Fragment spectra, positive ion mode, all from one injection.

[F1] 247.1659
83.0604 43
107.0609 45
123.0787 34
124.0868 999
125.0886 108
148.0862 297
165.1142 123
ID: Best ion formula, uncertain: C12H19N6+. Observed at 11.0 min.
Peak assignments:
  83.0604 C4H7N2+ (loss of C8H12N4)
  107.0609 C6H7N2+ (loss of C6H12N4)
  124.0868 C6H10N3+ (loss of C6H9N3)
  148.0862 C8H10N3+ (loss of C4H9N3)
  165.1142 C8H13N4+ (loss of C4H6N2)

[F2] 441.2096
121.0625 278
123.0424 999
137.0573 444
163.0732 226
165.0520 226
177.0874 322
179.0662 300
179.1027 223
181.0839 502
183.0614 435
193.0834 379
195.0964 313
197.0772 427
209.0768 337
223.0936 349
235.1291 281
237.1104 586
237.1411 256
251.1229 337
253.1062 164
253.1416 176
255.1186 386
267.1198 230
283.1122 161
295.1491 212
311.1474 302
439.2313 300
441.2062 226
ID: C20H34NaO9+; most likely C20H34O9 as [M+Na]+. No structure assigned. A better scan would help confirm this. Observed at 11.0 min.
Peak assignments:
  121.0625 C6H10NaO+
  163.0732 C8H12NaO2+
  165.0520 C7H10NaO3+
  177.0874 C9H14NaO2+
  223.0936 C10H16NaO4+
  235.1291 C12H20NaO3+
  267.1198 C12H20NaO5+ (loss of C8H14O4)
  441.2062 precursor

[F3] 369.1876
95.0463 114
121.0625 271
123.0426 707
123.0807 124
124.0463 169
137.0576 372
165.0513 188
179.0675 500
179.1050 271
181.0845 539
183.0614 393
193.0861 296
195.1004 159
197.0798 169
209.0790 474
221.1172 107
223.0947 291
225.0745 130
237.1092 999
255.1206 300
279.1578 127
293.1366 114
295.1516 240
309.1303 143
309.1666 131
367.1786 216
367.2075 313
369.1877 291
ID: Best ion formula, uncertain: C19H29O7+. A better scan would help confirm this. Observed at 11.0 min.

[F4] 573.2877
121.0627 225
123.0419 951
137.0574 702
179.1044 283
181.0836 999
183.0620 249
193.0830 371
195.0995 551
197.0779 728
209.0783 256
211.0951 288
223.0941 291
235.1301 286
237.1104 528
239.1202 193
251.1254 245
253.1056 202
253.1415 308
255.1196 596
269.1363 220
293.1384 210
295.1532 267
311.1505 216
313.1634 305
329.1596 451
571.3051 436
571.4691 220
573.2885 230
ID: Ranked ion formulas (unconfirmed): C26H46NaO12+, score 0.10. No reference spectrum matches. Observed at 10.9 min.

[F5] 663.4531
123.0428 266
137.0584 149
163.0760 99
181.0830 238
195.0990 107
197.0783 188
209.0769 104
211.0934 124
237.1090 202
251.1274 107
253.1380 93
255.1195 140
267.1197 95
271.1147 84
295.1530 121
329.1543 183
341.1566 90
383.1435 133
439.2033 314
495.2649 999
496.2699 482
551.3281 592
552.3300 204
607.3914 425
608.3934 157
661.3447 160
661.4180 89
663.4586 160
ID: Tentatively Tris(2,4-di-tert-butylphenyl)phosphate, CC(C)(C)c1ccc(OP(=O)(Oc2ccc(C(C)(C)C)cc2C(C)(C)C)Oc2ccc(C(C)(C)C)cc2C(C)(C)C)c(C(C)(C)C)c1 or a related isomer (C42H63O4P, [M+H]+). Observed at 11.0 min.

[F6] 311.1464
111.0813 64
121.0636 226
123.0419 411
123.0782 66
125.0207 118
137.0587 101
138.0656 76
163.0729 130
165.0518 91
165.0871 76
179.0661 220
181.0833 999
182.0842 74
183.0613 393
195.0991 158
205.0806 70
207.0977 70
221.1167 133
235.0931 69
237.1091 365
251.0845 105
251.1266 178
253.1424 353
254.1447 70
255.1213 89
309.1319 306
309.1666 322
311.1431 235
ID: Best ion formula, uncertain: C14H24NaO6+. This spectrum alone may not be enough to confirm it. Observed at 10.8 min.
Peak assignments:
  111.0813 C7H11O+
  121.0636 C6H10NaO+ (loss of C8H14O5)
  123.0782 C6H12NaO+ (loss of C8H12O5)
  125.0207 C4H6NaO3+ (loss of C10H18O3)
  163.0729 C8H12NaO2+ (loss of C6H12O4)
  165.0518 C7H10NaO3+ (loss of C7H14O3)
  207.0977 C10H16NaO3+ (loss of C4H8O3)
  235.0931 C11H16NaO4+ (loss of C3H8O2)
  251.1266 C12H20NaO4+ (loss of C2H4O2)

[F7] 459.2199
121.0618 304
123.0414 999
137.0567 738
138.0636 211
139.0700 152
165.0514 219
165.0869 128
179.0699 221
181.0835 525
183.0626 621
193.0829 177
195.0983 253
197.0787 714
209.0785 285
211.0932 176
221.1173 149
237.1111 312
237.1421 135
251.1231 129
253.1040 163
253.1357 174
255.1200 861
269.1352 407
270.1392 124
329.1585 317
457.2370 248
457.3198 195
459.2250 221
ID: Best ion formula, uncertain: C20H36NaO10+. Another ion of the same compound would help confirm this. Observed at 11.0 min.
Peak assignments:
  121.0618 C6H10NaO+
  165.0514 C7H10NaO3+
  183.0626 C7H12NaO4+
  211.0932 C9H16NaO4+
  221.1173 C13H17O3+
  253.1040 C11H18NaO5+
  269.1352 C12H22NaO5+ (loss of C8H14O5)
  459.2250 precursor

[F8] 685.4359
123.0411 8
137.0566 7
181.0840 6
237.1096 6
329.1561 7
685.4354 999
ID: Composition C42H63NaO4P+; not identified further. Another ion of the same compound would help confirm this. Observed at 11.0 min.

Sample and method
Source: Ceratotherium simum simum
MS platform: maXis
Preparation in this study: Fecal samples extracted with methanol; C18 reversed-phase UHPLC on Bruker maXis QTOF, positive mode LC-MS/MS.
Extract: methanol
Method: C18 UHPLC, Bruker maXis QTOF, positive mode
Material: feces
Data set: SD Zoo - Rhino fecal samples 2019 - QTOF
